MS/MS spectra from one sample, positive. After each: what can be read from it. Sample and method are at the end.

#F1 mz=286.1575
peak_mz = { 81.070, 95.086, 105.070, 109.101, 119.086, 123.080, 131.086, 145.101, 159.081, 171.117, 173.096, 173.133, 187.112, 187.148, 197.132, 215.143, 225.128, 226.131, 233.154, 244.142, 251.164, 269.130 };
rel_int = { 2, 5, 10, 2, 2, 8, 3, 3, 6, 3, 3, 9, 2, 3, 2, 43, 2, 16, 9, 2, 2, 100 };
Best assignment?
Tentative composition C15H25ClNO2+. This ion alone may not settle the call. tR 8.4 min.
Peaks:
  269.130: C15H22ClO2+ loss of NH3
  173.133: C13H17+
  123.080: C8H11O+
  105.070: C8H9+
  95.086: C7H11+

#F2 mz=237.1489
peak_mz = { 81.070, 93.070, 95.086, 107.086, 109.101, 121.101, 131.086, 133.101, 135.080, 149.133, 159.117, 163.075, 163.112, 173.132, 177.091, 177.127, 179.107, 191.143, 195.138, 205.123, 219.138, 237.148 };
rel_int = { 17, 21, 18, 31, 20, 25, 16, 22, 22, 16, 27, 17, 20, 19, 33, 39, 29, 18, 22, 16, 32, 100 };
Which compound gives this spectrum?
Likely formula C14H20O3 ([M+H]+, ion C14H21O3+). This scan alone may not settle the call. tR 8.4 min.
Candidates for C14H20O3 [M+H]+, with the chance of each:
  CC(=O)C=C(C)C12OOC(C=C1C)CC2(C)C (0.16)
  foedanolide, CCCCC1C(=O)C(C)=C(C)C12CCC(=O)O2 (0.04)
  other (0.80)
Peaks:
  237.148: precursor
  219.138: C14H19O2+ loss of H2O
  205.123: C13H17O2+ loss of CH4O
  195.138: C12H19O2+ loss of C2H2O
  191.143: C13H19O+ loss of CH2O2
  179.107: C11H15O2+ loss of C3H6O
  177.127: C12H17O+ loss of C2H4O2
  177.091: C11H13O2+ loss of C3H8O
  173.132: C13H17+ loss of CH2O2 + H2O
  163.112: C11H15O+ loss of C3H6O2
  163.075: C10H11O2+ loss of C4H10O
  159.117: C12H15+ loss of C2H6O3
  149.133: C11H17+ loss of C3H4O3
  135.080: C9H11O+
  133.101: C10H13+
  131.086: C10H11+
  121.101: C9H13+
  109.101: C8H13+
  107.086: C8H11+
  95.086: C7H11+
  93.070: C7H9+
  81.070: C6H9+

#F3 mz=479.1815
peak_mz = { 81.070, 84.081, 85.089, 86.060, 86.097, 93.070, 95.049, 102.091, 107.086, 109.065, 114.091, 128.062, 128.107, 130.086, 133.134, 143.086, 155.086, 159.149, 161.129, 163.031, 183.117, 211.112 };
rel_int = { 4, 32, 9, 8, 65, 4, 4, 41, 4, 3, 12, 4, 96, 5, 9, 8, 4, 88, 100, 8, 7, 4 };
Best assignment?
Ranked ion formulas (unconfirmed): C26H27N2O7+ 0.81. If right, neutral C26H26N2O7, [M+H]+. If C26H27N2O7+: main product ions: 183.117 C14H15+, 161.129 C7H17N2O2+, 155.086 C12H11+, 143.086 C11H11+, 133.134 C6H17N2O+, 130.086 C6H12NO2+, 128.107 C7H14NO+, 114.091 C6H12NO+, 102.091 C5H12NO+, 93.070 C7H9+, 86.097 C5H12N+, 86.060 C4H8NO+, 84.081 C5H10N+, 81.070 C6H9+. tR 8.4 min.

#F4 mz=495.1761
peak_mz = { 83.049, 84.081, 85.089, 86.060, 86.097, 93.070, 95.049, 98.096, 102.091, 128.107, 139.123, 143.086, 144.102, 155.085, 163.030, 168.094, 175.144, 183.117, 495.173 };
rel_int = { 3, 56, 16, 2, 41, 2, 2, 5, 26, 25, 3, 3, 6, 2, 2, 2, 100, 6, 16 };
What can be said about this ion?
Ranked ion formulas (unconfirmed): C26H27N2O8+ 0.72. If C26H27N2O8+: main product ions: 183.117 C14H15+, 144.102 C7H14NO2+, 128.107 C7H14NO+, 102.091 C5H12NO+, 98.096 C6H12N+, 86.097 C5H12N+, 84.081 C5H10N+. tR 8.4 min.

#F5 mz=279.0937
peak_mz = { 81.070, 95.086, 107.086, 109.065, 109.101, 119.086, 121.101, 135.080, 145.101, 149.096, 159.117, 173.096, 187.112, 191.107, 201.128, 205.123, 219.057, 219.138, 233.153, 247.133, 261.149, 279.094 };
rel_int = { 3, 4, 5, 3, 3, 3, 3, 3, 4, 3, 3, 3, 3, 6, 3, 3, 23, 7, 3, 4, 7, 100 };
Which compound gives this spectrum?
Tentative composition C18H16OP+. tR 8.5 min.

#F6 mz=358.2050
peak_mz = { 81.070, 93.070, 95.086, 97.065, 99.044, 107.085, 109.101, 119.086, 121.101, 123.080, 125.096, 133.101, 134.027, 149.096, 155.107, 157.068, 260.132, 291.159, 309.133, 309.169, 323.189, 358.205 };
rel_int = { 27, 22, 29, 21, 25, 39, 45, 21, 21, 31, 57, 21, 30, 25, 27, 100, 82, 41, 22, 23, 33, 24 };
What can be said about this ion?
Tentative composition C18H32NO4S+. tR 8.5 min.
Peaks:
  358.205: precursor
  260.132: C12H22NO3S+ loss of C6H10O
  157.068: C8H13OS+
  155.107: C9H15O2+
  149.096: C10H13O+
  134.027: C4H8NO2S+
  133.101: C10H13+
  125.096: C8H13O+
  123.080: C8H11O+
  121.101: C9H13+
  119.086: C9H11+
  109.101: C8H13+
  107.085: C8H11+
  99.044: C5H7O2+
  97.065: C6H9O+
  95.086: C7H11+
  93.070: C7H9+
  81.070: C6H9+

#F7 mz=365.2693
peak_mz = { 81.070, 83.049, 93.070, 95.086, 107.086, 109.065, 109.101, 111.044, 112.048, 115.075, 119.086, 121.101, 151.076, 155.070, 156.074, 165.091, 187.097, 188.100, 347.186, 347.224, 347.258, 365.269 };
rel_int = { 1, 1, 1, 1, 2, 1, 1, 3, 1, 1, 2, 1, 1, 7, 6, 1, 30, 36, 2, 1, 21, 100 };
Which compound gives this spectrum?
Tentative composition C22H37O4+. tR 8.5 min.
Peaks:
  365.269: precursor
  347.258: C22H35O3+ loss of H2O
  187.097: C9H15O4+
  165.091: C10H13O2+
  155.070: C8H11O3+
  119.086: C9H11+
  111.044: C6H7O2+
  109.065: C7H9O+
  107.086: C8H11+

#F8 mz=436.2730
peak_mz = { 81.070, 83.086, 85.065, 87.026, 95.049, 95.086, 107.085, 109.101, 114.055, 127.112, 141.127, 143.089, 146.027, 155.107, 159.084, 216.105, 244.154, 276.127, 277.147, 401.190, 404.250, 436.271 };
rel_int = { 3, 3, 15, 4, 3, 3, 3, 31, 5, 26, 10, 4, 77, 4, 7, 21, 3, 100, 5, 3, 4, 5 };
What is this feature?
Likely formula C21H41NO6S ([M+H]+, ion C21H42NO6S+). tR 8.6 min.
Peaks:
  436.271: precursor
  277.147: C13H25O4S+
  276.127: C12H22NO4S+
  216.105: C10H18NO2S+
  159.084: C8H15OS+
  146.027: C5H8NO2S+
  141.127: C9H17O+
  127.112: C8H15O+
  114.055: C5H8NO2+
  109.101: C8H13+
  87.026: C4H7S+
  85.065: C5H9O+

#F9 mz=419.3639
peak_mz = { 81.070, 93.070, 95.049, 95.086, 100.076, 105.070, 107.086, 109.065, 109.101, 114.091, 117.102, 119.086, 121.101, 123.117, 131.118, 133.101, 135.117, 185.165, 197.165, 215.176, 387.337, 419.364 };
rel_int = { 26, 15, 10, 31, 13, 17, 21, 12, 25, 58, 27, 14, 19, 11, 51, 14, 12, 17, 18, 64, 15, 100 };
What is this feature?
Tentative composition C26H47N2O2+. tR 8.6 min.
Peaks:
  419.364: precursor
  387.337: C25H43N2O+ loss of CH4O
  215.176: C11H23N2O2+
  197.165: C11H21N2O+
  185.165: C10H21N2O+
  135.117: C10H15+
  133.101: C10H13+
  131.118: C6H15N2O+
  123.117: C9H15+
  121.101: C9H13+
  119.086: C9H11+
  117.102: C5H13N2O+
  114.091: C6H12NO+
  109.101: C8H13+
  109.065: C7H9O+
  107.086: C8H11+
  105.070: C8H9+
  100.076: C5H10NO+
  95.086: C7H11+
  95.049: C6H7O+
  93.070: C7H9+
  81.070: C6H9+

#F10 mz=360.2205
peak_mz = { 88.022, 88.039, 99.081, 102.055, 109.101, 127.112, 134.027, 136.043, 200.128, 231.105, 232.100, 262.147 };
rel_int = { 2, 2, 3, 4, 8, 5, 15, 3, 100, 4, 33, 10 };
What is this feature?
Tentative composition C18H34NO4S+. tR 8.6 min.
Peaks:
  262.147: C12H24NO3S+ loss of C6H10O
  232.100: C10H18NO3S+
  200.128: C10H18NO3+
  134.027: C4H8NO2S+
  127.112: C8H15O+
  109.101: C8H13+
  102.055: C4H8NO2+

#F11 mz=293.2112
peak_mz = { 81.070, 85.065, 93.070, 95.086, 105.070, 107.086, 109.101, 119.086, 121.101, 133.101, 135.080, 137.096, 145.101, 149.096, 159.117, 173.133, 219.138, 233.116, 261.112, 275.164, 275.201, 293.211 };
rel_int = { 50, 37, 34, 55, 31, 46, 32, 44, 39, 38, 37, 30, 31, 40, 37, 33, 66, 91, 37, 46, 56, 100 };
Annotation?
Ion formula C18H29O3+; adduct and structure open. tR 8.7 min.
Peaks:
  293.211: precursor
  275.201: C18H27O2+ loss of H2O
  219.138: C14H19O2+ loss of C4H10O
  173.133: C13H17+
  159.117: C12H15+
  149.096: C10H13O+
  145.101: C11H13+
  137.096: C9H13O+
  135.080: C9H11O+
  133.101: C10H13+
  121.101: C9H13+
  119.086: C9H11+
  109.101: C8H13+
  107.086: C8H11+
  105.070: C8H9+
  95.086: C7H11+
  93.070: C7H9+
  85.065: C5H9O+
  81.070: C6H9+

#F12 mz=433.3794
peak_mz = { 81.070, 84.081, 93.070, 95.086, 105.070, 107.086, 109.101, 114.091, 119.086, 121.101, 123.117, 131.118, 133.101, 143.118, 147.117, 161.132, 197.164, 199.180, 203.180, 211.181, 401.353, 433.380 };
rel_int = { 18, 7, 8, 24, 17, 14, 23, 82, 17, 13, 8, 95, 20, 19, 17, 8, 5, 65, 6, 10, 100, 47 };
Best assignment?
Likely formula C27H48N2O2 ([M+H]+, ion C27H49N2O2+). tR 8.7 min.
Peaks:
  433.380: precursor
  401.353: C26H45N2O+ loss of CH4O
  211.181: C12H23N2O+
  203.180: C15H23+
  199.180: C11H23N2O+
  197.164: C11H21N2O+
  161.132: C12H17+
  147.117: C11H15+
  143.118: C7H15N2O+
  133.101: C10H13+
  131.118: C6H15N2O+
  123.117: C9H15+
  121.101: C9H13+
  119.086: C9H11+
  114.091: C6H12NO+
  109.101: C8H13+
  107.086: C8H11+
  105.070: C8H9+
  95.086: C7H11+
  93.070: C7H9+
  84.081: C5H10N+
  81.070: C6H9+

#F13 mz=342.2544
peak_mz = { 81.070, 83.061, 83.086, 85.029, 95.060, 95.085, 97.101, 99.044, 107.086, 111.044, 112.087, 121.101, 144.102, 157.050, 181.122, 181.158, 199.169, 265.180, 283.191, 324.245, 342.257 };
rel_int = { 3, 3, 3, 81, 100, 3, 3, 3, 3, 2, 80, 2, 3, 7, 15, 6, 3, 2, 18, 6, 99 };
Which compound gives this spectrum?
Small ions: 112.087 C5H10N3+, 95.060 C5H7N2+, 85.029 C4H5O2+. tR 8.7 min.

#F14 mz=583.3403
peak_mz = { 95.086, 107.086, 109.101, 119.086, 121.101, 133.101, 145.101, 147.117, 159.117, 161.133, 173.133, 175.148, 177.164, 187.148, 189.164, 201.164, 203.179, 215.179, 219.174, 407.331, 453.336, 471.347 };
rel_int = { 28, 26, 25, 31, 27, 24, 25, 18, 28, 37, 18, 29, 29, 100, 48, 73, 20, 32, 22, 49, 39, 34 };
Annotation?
Small ions: 173.133 C13H17+, 161.133 C12H17+, 159.117 C12H15+, 147.117 C11H15+, 145.101 C11H13+, 133.101 C10H13+, 121.101 C9H13+, 119.086 C9H11+, 109.101 C8H13+, 107.086 C8H11+, 95.086 C7H11+. Ranked ion formulas (unconfirmed): C31H52O8P+ 0.25. tR 8.7 min.

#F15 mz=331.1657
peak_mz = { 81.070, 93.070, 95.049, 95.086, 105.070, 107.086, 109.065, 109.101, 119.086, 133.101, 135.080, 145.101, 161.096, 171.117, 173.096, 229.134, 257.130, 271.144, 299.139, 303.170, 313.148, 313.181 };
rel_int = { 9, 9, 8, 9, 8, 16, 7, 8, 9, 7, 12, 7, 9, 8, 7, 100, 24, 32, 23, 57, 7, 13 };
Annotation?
Likely formula C18H22N2O4 ([M+H]+, ion C18H23N2O4+). tR 8.7 min.
Candidates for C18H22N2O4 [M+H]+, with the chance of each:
  CCC1=C(C)C(=O)NC1=Cc1[nH]c(C=O)c(CCC(=O)OC)c1C (0.22)
  CCC1=C(C)C(=Cc2[nH]c(C=O)c(CCC(=O)OC)c2C)NC1=O (0.11)
  other (0.67)
Peaks:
  303.170: C17H23N2O3+ loss of CO
  299.139: C17H19N2O3+ loss of CH4O
  271.144: C16H19N2O2+ loss of C2H4O2
  229.134: C14H17N2O+
  173.096: C12H13O+
  171.117: C13H15+
  161.096: C11H13O+
  145.101: C11H13+
  135.080: C9H11O+
  133.101: C10H13+
  119.086: C9H11+
  109.101: C8H13+
  109.065: C7H9O+
  107.086: C8H11+
  105.070: C8H9+
  95.086: C7H11+
  95.049: C6H7O+
  93.070: C7H9+
  81.070: C6H9+

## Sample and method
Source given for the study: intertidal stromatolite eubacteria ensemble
MS platform: Q Exactive
Preparation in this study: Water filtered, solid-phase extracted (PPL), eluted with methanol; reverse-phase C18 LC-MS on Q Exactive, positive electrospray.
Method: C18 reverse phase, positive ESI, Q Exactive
Site: S9
Material: pool water (dissolved organic matter)
Extract: methanol (100%)
Setting: marine water
Data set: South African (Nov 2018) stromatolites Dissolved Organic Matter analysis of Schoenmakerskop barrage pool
